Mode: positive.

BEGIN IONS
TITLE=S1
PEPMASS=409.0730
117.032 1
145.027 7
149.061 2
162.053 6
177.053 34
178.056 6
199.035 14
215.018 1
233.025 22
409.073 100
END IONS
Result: Likely O-Feruloylgalactaric acid, COc1cc(C=CC(=O)OC(C(=O)O)C(O)C(O)C(O)C(=O)O)ccc1O (C16H18O11, [M+Na]+). Class: Organooxygen compounds. Estimated probability 0.85. Retention time: 105 s.
Candidates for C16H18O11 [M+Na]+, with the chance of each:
- 0.85 O-Feruloylgalactaric acid, COc1cc(C=CC(=O)OC(C(=O)O)C(O)C(O)C(O)C(=O)O)ccc1O
- 0.15 not listed

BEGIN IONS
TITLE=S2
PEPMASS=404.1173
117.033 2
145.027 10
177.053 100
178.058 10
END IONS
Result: Likely O-Feruloylgalactaric acid, COc1cc(C=CC(=O)OC(C(=O)O)C(O)C(O)C(O)C(=O)O)ccc1O (C16H18O11, [M+NH4]+). Class: Organooxygen compounds. Estimated probability 0.82. Retention time: 105 s.
Candidates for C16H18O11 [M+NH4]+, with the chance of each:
- 0.82 O-Feruloylgalactaric acid, COc1cc(C=CC(=O)OC(C(=O)O)C(O)C(O)C(O)C(=O)O)ccc1O
- 0.18 not listed

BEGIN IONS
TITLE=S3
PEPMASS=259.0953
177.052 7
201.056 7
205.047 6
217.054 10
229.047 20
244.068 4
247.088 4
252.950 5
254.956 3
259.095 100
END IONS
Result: The ion is C15H15O4+. A better scan would help confirm this. Retention time: 106 s.

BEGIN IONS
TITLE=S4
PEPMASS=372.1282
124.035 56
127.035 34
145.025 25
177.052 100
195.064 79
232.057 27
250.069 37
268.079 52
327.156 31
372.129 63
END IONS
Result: Ion formula probably C16H22NO9+. Estimated probability 0.54. Retention time: 106 s.

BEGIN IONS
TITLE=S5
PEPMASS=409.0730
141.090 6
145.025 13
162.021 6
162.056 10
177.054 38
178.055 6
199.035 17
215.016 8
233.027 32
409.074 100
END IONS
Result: Likely O-Feruloylgalactaric acid, COc1cc(C=CC(=O)OC(C(=O)O)C(O)C(O)C(O)C(=O)O)ccc1O (C16H18O11, [M+Na]+). Class: Organooxygen compounds. Estimated probability 0.80. Retention time: 106 s.
Candidates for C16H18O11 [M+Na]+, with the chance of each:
- 0.80 O-Feruloylgalactaric acid, COc1cc(C=CC(=O)OC(C(=O)O)C(O)C(O)C(O)C(=O)O)ccc1O
- 0.20 not listed

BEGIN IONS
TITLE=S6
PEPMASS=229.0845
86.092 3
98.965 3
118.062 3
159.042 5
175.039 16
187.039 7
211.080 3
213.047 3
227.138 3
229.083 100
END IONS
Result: Ion formula probably C14H13O3+. Estimated probability 0.57. Retention time: 106 s.

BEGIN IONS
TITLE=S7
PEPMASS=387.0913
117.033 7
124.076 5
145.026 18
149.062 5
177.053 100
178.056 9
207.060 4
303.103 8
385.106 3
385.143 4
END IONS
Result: C16H19O11+; most likely C16H18O11 as [M+H]+. No structure assigned. A better scan would help confirm this. Estimated probability 0.92. Retention time: 107 s.
Candidates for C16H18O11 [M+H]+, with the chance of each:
- 0.30 O-Feruloylgalactaric acid, COc1cc(C=CC(=O)OC(C(=O)O)C(O)C(O)C(O)C(=O)O)ccc1O
- 0.70 not listed

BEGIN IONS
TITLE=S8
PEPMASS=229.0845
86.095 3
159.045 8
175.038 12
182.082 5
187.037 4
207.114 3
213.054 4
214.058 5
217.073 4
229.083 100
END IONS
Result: Losses from the precursor: C3H6 to 187.037. Fragments with one fitting formula: 86.095 C5H12N+. Possible markers: 86.095 (leucine or isoleucine immonium). Retention time: 107 s.

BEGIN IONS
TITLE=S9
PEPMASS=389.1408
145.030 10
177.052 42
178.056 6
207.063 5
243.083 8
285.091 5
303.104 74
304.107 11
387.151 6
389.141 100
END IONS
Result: Losses from the precursor: C6H10O4 to 243.083. Ion formula probably C15H26NaO10+. This ion alone may not settle the call. Estimated probability 0.79. Retention time: 108 s.

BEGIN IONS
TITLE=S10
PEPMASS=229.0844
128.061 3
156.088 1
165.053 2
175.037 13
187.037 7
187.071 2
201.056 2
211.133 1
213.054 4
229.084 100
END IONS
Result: Losses from the precursor: C2H2O to 187.071, C3H6 to 187.037. Retention time: 108 s.

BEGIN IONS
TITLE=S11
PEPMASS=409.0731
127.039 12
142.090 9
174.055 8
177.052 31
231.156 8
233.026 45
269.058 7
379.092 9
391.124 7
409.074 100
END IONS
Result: Likely O-Feruloylgalactaric acid, COc1cc(C=CC(=O)OC(C(=O)O)C(O)C(O)C(O)C(=O)O)ccc1O (C16H18O11, [M+Na]+). Class: Organooxygen compounds. A better scan would help confirm this. Estimated probability 0.80. Retention time: 109 s.
Candidates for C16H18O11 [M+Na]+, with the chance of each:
- 0.80 O-Feruloylgalactaric acid, COc1cc(C=CC(=O)OC(C(=O)O)C(O)C(O)C(O)C(=O)O)ccc1O
- 0.20 not listed

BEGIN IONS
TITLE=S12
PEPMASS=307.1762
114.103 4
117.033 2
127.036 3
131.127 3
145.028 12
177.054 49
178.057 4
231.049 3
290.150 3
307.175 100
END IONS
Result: Likely Feruloyl agmatine, COc1cc(C=CC(=O)NCCCCNC(=N)N)ccc1O (C15H22N4O3, [M+H]+). Class: Cinnamic acids and derivatives. Estimated probability 0.76. Retention time: 109 s.
Candidates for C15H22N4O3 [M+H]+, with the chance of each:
- 0.76 Feruloyl agmatine, COc1cc(C=CC(=O)NCCCCNC(=N)N)ccc1O
- 0.24 not listed

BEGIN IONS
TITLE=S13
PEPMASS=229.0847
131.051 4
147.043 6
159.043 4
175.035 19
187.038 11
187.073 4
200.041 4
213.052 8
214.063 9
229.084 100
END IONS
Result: Losses from the precursor: C2H2O to 187.073. Ion formula probably C14H13O3+. Retention time: 110 s.

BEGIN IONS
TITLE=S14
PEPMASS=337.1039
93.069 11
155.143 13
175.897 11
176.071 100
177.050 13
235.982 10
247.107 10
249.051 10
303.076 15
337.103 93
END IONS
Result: Ion formula probably C18H18NaO5+. A better scan would help confirm this. Some main peaks are unassigned, so the spectrum may be mixed. Retention time: 111 s.

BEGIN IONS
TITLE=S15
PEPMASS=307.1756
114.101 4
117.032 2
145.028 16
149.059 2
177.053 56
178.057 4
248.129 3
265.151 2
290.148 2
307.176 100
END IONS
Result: Likely Feruloyl agmatine, COc1cc(C=CC(=O)NCCCCNC(=N)N)ccc1O (C15H22N4O3, [M+H]+). Class: Cinnamic acids and derivatives. Estimated probability 0.76. Retention time: 113 s.
Candidates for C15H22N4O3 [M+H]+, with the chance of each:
- 0.76 Feruloyl agmatine, COc1cc(C=CC(=O)NCCCCNC(=N)N)ccc1O
- 0.24 not listed

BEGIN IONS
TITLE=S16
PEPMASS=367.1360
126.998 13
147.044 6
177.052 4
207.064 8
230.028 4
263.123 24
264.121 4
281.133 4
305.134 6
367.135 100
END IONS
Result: Losses from the precursor: C3H2O3 to 281.133. Ion formula probably C16H24NaO8+. Estimated probability 0.59. Retention time: 115 s.

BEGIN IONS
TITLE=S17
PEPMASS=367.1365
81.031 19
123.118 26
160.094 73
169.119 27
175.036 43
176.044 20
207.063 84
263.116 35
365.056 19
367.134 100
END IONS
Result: Ion formula probably C16H24NaO8+. A better scan would help confirm this. Retention time: 117 s.

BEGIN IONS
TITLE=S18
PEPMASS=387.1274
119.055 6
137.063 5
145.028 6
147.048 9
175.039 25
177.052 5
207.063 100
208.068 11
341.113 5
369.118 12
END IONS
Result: Losses from the precursor: C6H12O6 to 207.063. C17H23O10+; most likely C17H22O10 as [M+H]+. No structure assigned. Estimated probability 0.83. Retention time: 120 s.

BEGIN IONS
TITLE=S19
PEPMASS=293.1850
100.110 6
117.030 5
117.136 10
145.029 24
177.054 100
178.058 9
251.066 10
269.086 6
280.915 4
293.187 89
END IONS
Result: Ion formula probably C16H25N2O3+. A better scan would help confirm this. Estimated probability 0.73. Retention time: 122 s.
Candidates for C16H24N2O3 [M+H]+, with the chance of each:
- 0.07 COc1cc(C=CC(=O)NCCCCCCN)ccc1O (in silico)
- 0.05 CNCCCCCNC(=O)C=Cc1ccc(O)c(OC)c1 (in silico)
- 0.88 not listed

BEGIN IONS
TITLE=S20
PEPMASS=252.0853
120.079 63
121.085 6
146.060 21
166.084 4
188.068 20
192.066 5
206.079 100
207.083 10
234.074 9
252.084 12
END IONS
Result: Losses from the precursor: CH2O2 to 206.079, CH2O2 + H2O to 188.068. Likely n-carboxyacetyl-d-phenylalanine, O=C(O)CC(=O)NC(Cc1ccccc1)C(=O)O (C12H13NO5, [M+H]+). Class: Carboxylic acids and derivatives. Estimated probability 0.73. Retention time: 123 s.
Candidates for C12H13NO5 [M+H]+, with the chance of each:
- 0.73 n-carboxyacetyl-d-phenylalanine, O=C(O)CC(=O)NC(Cc1ccccc1)C(=O)O
- 0.27 not listed

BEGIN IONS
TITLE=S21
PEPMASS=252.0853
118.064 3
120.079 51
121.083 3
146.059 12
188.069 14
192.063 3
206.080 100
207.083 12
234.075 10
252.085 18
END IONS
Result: Losses from the precursor: CH2O2 + H2O to 188.069. Likely n-carboxyacetyl-d-phenylalanine, O=C(O)CC(=O)NC(Cc1ccccc1)C(=O)O (C12H13NO5, [M+H]+). Class: Carboxylic acids and derivatives. Estimated probability 0.74. Retention time: 124 s.
Candidates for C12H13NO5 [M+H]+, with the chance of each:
- 0.74 n-carboxyacetyl-d-phenylalanine, O=C(O)CC(=O)NC(Cc1ccccc1)C(=O)O
- 0.26 not listed

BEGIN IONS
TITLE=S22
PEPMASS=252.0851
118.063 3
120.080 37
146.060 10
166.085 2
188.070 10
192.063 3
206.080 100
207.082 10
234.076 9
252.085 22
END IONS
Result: Likely n-carboxyacetyl-d-phenylalanine, O=C(O)CC(=O)NC(Cc1ccccc1)C(=O)O (C12H13NO5, [M+H]+). Class: Carboxylic acids and derivatives. Estimated probability 0.74. Retention time: 125 s.
Candidates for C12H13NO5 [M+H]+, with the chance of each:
- 0.74 n-carboxyacetyl-d-phenylalanine, O=C(O)CC(=O)NC(Cc1ccccc1)C(=O)O
- 0.26 not listed

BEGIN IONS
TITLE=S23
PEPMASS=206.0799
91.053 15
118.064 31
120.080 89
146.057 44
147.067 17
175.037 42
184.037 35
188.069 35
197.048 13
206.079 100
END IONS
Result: Losses from the precursor: CH5N to 175.037, C2H4O2 to 146.057, C3H2O3 to 120.080. C11H12NO3+; most likely C11H11NO3 as [M+H]+. No structure assigned. A better scan would help confirm this. Estimated probability 0.82. Retention time: 125 s.

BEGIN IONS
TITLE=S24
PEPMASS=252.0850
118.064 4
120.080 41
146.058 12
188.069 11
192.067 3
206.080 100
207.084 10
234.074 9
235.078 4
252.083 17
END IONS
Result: Losses from the precursor: CH2O2 + H2O to 188.069. Likely n-carboxyacetyl-d-phenylalanine, O=C(O)CC(=O)NC(Cc1ccccc1)C(=O)O (C12H13NO5, [M+H]+). Class: Carboxylic acids and derivatives. Estimated probability 0.74. Retention time: 126 s.
Candidates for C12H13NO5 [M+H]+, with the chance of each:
- 0.74 n-carboxyacetyl-d-phenylalanine, O=C(O)CC(=O)NC(Cc1ccccc1)C(=O)O
- 0.26 not listed

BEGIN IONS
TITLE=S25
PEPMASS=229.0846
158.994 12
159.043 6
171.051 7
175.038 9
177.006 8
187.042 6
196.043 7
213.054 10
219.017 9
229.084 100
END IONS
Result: The ion is C14H13O3+. A better scan would help confirm this. Retention time: 126 s.

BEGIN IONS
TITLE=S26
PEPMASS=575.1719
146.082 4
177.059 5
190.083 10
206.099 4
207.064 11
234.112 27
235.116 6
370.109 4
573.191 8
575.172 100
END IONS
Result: The ion is C26H32NaO13+. This ion alone may not settle the call. Retention time: 129 s.

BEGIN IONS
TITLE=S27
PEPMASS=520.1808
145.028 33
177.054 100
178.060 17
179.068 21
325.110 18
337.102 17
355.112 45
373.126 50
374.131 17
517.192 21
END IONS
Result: Ion formula probably C25H30NO11+. Estimated probability 0.83. Retention time: 133 s.

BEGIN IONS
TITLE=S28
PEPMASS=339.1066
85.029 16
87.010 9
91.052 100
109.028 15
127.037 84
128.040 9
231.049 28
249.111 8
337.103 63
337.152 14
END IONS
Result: Ion formula probably C16H19O8+. A better scan would help confirm this. Estimated probability 0.74. Retention time: 135 s.

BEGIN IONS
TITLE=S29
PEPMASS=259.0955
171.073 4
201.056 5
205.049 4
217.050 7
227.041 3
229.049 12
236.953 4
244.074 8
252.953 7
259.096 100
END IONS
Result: Ion formula probably C15H15O4+. Retention time: 137 s.

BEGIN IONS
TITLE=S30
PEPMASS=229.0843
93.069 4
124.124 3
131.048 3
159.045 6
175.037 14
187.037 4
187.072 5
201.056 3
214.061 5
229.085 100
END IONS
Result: Losses from the precursor: C2H2O to 187.072, C3H6 to 187.037. Ion formula probably C14H13O3+. Possibly formed in the source. Retention time: 141 s.

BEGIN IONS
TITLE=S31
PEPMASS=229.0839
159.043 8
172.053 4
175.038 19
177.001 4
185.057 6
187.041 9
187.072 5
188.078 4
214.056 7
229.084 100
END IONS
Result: Losses from the precursor: C2H2O to 187.072. The ion is C14H13O3+. A better scan would help confirm this. Retention time: 142 s.

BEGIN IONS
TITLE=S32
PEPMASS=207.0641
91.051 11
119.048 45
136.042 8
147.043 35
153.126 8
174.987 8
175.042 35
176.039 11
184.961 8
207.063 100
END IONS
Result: Losses from the precursor: C2H4O2 to 147.043. The ion is C11H11O4+. Retention time: 144 s.

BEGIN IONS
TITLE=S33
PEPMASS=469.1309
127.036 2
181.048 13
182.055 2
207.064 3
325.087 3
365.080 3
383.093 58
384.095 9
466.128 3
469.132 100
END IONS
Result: Likely COc1cc(C(=O)OCC2OC(OC(C)(C)C(=O)O)C(O)C(O)C2O)cc(OC)c1O or a close isomer (C19H26O12, [M+Na]+). Class: Tannins. Estimated probability 0.75. Retention time: 145 s.
Candidates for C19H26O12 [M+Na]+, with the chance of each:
- 0.75 COc1cc(C(=O)OCC2OC(OC(C)(C)C(=O)O)C(O)C(O)C2O)cc(OC)c1O
- 0.25 not listed

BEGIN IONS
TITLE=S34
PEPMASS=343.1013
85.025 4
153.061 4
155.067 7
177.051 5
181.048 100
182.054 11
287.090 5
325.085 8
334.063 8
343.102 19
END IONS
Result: Losses from the precursor: C6H10O5 to 181.048. Ion formula probably C15H19O9+. Possibly formed in the source. Estimated probability 0.58. Retention time: 146 s.

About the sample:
Species: Citrus sinensis
Instrument: maXis 4G
Preparation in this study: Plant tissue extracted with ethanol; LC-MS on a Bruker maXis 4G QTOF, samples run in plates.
Hlb disease rating: 3
Material: Roots
Strain: Temple
Genotype: rootstock: Cleopatra Mandarin
Study: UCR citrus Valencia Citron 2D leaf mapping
